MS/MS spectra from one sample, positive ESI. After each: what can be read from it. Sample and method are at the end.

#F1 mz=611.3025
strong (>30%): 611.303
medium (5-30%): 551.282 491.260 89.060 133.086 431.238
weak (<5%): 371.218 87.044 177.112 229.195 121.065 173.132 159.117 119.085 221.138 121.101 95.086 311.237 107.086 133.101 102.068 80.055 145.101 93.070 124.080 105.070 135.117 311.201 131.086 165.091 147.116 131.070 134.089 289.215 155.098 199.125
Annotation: Low-mass fragments fit 173.132 C13H17+, 159.117 C12H15+, 145.101 C11H13+, 135.117 C10H15+, 121.101 C9H13+, 121.065 C8H9O+, 119.085 C9H11+, 107.086 C8H11+, 105.070 C8H9+, 95.086 C7H11+, 93.070 C7H9+, 89.060 C4H9O2+, 87.044 C4H7O2+. Commonly read as 89.060 (polyethylene glycol unit), though other structures fit. No confident formula. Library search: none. Eluted at 401 s.

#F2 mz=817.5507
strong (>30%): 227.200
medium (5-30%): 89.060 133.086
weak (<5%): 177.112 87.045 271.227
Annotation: Low-mass fragments fit 89.060 C4H9O2+. No confident formula. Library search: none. Eluted at 414 s.

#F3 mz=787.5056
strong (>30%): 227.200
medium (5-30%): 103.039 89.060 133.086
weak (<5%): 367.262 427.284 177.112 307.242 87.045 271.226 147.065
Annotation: Low-mass fragments fit 103.039 C4H7O3+, 89.060 C4H9O2+. No confident formula. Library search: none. Eluted at 417 s.

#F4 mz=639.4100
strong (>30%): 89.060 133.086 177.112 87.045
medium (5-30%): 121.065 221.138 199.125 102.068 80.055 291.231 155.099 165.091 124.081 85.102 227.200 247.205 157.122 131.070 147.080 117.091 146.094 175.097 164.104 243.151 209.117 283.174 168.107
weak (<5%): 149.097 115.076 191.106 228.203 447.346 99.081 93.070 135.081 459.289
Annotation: Low-mass fragments fit 157.122 C9H17O2+, 131.070 C6H11O3+, 121.065 C8H9O+, 117.091 C6H13O2+, 89.060 C4H9O2+, 87.045 C4H7O2+, 85.102 C6H13+. Commonly read as 89.060 (polyethylene glycol unit), though other structures fit. No confident formula. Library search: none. Eluted at 418 s.

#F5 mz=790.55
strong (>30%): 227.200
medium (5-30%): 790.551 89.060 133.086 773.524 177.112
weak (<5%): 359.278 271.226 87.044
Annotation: Low-mass fragments fit 89.060 C4H9O2+. No confident formula. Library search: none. Eluted at 423 s.

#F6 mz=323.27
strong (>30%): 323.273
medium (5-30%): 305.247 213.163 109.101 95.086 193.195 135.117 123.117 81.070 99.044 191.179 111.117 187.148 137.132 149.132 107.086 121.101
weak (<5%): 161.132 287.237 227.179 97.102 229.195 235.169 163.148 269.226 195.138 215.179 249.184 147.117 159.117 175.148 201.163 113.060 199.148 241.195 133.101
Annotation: Low-mass fragments fit 163.148 C12H19+, 161.132 C12H17+, 159.117 C12H15+, 149.132 C11H17+, 147.117 C11H15+, 137.132 C10H17+, 135.117 C10H15+, 123.117 C9H15+, 121.101 C9H13+, 113.060 C6H9O2+, 111.117 C8H15+, 109.101 C8H13+, 107.086 C8H11+, 99.044 C5H7O2+, 97.102 C7H13+, 95.086 C7H11+, 81.070 C6H9+. No confident formula. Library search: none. Eluted at 424 s.

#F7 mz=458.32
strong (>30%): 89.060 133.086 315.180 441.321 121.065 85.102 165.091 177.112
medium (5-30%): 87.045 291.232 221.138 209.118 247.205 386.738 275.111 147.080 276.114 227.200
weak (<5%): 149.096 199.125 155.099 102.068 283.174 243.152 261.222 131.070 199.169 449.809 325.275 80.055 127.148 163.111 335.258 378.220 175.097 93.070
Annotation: Low-mass fragments fit 121.065 C8H9O+, 89.060 C4H9O2+, 87.045 C4H7O2+, 85.102 C6H13+. Commonly read as 89.060 (polyethylene glycol unit), though other structures fit. No confident formula. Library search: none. Eluted at 426 s.

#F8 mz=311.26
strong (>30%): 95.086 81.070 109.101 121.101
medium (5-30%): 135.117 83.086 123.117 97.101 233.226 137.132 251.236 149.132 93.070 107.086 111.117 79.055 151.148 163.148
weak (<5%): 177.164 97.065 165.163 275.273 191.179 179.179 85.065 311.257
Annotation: Low-mass fragments fit 151.148 C11H19+, 123.117 C9H15+, 121.101 C9H13+, 111.117 C8H15+, 109.101 C8H13+, 107.086 C8H11+, 97.101 C7H13+, 95.086 C7H11+, 93.070 C7H9+, 83.086 C6H11+, 81.070 C6H9+, 79.055 C6H7+. No confident formula. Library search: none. Eluted at 432 s.

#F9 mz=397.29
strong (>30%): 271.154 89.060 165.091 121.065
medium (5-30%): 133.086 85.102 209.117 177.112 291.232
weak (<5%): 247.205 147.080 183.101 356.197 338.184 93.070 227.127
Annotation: Low-mass fragments fit 121.065 C8H9O+, 89.060 C4H9O2+, 85.102 C6H13+. Commonly read as 89.060 (polyethylene glycol unit), though other structures fit. No confident formula. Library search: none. Eluted at 433 s.

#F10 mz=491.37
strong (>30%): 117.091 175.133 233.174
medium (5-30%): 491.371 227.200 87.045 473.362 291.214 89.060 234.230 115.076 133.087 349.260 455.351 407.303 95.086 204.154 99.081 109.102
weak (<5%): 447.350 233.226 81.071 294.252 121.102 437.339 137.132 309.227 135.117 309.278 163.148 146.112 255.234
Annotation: Low-mass fragments fit 117.091 C6H13O2+, 115.076 C6H11O2+, 109.102 C8H13+, 89.060 C4H9O2+, 87.045 C4H7O2+. No confident formula. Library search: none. Eluted at 435 s.

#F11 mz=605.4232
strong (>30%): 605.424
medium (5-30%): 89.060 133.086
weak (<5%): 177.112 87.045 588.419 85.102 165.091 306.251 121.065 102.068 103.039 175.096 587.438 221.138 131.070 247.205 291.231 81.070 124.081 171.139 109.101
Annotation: Low-mass fragments fit 131.070 C6H11O3+, 121.065 C8H9O+, 103.039 C4H7O3+, 89.060 C4H9O2+, 87.045 C4H7O2+, 85.102 C6H13+, 81.070 C6H9+. Commonly read as 89.060 (polyethylene glycol unit), though other structures fit. No confident formula. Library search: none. Eluted at 442 s.

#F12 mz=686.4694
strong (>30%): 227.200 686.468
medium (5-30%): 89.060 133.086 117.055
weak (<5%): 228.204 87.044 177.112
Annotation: Low-mass fragments fit 117.055 C5H9O3+, 89.060 C4H9O2+. No confident formula. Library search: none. Eluted at 445 s.

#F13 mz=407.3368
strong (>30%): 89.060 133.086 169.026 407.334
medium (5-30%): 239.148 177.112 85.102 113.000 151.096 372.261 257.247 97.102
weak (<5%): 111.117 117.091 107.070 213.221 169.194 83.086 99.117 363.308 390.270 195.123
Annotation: Low-mass fragments fit 97.102 C7H13+, 89.060 C4H9O2+, 85.102 C6H13+. Commonly read as 89.060 (polyethylene glycol unit), though other structures fit. No confident formula. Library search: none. Eluted at 445 s.

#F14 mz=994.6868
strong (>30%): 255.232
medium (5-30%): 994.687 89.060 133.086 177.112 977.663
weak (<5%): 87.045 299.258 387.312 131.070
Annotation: Low-mass fragments fit 89.060 C4H9O2+. Commonly read as 89.060 (polyethylene glycol unit), though other structures fit. No confident formula. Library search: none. Eluted at 449 s.

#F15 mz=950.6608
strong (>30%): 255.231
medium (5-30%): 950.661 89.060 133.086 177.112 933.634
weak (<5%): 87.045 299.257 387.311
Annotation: Low-mass fragments fit 89.060 C4H9O2+. Commonly read as 89.060 (polyethylene glycol unit), though other structures fit. No confident formula. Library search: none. Eluted at 449 s.

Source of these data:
Species: Homo sapiens
Instrument: Q Exactive
Method: Q Exactive
Material: feces
Title: AMG SeedGrant
